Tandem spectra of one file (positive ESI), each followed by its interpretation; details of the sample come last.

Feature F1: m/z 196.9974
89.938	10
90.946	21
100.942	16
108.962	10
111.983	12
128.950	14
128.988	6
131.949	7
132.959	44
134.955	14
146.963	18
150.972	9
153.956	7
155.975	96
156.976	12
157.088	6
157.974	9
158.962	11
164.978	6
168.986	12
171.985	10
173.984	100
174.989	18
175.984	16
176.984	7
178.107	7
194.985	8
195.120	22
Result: Reads as inorganic or metal-containing ion. This scan alone may not settle the call. Elutes at 15.0 min.

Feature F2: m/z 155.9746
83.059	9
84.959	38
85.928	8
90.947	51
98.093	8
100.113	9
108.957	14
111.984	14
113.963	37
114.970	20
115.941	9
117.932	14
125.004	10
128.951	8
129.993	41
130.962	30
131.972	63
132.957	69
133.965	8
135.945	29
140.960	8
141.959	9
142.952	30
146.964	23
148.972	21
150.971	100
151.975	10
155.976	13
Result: Reads as inorganic or metal-containing ion. Elutes at 14.9 min.

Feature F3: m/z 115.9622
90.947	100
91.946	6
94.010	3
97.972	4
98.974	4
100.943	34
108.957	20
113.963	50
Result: Reads as inorganic or metal-containing ion. Elutes at 15.0 min.

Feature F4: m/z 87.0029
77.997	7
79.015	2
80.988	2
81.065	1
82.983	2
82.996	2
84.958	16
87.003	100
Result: Reads as inorganic or metal-containing ion. This scan alone may not settle the call. Elutes at 14.9 min.

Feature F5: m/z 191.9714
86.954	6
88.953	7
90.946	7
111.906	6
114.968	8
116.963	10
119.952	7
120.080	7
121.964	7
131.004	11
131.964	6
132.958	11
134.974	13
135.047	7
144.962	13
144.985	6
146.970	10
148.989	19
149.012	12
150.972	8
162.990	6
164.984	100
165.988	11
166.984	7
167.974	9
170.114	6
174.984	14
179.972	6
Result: Reads as inorganic or metal-containing ion. This scan alone may not settle the call. Elutes at 15.0 min.

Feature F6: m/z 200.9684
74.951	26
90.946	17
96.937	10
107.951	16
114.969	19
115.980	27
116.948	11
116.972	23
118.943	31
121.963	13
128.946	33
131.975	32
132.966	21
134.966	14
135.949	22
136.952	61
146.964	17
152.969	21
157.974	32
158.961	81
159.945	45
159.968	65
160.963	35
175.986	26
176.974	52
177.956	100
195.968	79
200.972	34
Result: Reads as inorganic or metal-containing ion. This scan alone may not settle the call. Elutes at 15.0 min.

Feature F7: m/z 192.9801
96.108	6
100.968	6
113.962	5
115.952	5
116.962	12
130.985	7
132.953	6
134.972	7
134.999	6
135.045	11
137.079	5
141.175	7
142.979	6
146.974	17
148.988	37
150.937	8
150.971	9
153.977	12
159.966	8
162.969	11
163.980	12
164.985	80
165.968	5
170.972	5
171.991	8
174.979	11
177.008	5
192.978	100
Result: Reads as inorganic or metal-containing ion. This scan alone may not settle the call. Elutes at 14.9 min.

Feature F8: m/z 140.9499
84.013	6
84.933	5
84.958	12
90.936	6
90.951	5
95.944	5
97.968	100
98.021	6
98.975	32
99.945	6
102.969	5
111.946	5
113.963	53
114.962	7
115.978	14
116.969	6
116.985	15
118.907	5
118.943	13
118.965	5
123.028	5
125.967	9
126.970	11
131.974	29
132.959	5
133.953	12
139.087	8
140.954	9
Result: Reads as inorganic or metal-containing ion. This scan alone may not settle the call. Elutes at 15.0 min.

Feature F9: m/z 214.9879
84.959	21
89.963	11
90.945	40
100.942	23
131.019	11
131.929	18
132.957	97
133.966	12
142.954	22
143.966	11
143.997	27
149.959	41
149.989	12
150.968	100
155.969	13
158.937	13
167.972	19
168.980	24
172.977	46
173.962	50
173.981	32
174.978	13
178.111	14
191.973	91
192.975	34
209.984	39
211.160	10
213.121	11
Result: Reads as inorganic or metal-containing ion. Elutes at 15.0 min.

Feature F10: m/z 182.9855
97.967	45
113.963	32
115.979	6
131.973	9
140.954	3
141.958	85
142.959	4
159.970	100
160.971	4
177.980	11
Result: Reads as inorganic or metal-containing ion. Elutes at 14.9 min.

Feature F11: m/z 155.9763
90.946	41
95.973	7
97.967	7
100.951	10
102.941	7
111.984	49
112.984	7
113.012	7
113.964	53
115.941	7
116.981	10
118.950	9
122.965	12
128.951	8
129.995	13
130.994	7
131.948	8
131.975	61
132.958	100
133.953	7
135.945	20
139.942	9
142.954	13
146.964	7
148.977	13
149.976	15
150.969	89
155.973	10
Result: Reads as inorganic or metal-containing ion. Elutes at 15.0 min.

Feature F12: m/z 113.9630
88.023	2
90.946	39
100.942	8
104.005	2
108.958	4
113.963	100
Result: Likely iron adduct ion: FeC2H4NO+. This scan alone may not settle the call. Elutes at 14.9 min.

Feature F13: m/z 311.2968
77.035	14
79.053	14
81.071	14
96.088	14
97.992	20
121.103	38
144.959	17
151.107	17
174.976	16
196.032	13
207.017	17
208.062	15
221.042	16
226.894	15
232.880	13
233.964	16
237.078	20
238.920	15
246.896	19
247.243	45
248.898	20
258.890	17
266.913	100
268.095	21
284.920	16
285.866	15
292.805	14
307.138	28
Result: Ion formula probably C20H39O2+. This scan alone may not settle the call. Some main peaks are unassigned, so the spectrum may be mixed. Elutes at 15.0 min.

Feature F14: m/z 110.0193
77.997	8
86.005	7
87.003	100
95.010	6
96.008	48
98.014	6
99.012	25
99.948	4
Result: Likely magnesium adduct ion: MgC2H7O2Na+. Elutes at 14.9 min.

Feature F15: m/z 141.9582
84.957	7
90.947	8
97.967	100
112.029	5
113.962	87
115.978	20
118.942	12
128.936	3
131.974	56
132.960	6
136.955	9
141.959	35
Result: Reads as inorganic or metal-containing ion. Elutes at 14.9 min.

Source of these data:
Mass spectrometer: maXis
Study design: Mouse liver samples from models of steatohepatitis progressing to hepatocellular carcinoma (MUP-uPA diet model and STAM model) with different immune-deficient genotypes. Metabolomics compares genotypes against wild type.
Run type: blank
Data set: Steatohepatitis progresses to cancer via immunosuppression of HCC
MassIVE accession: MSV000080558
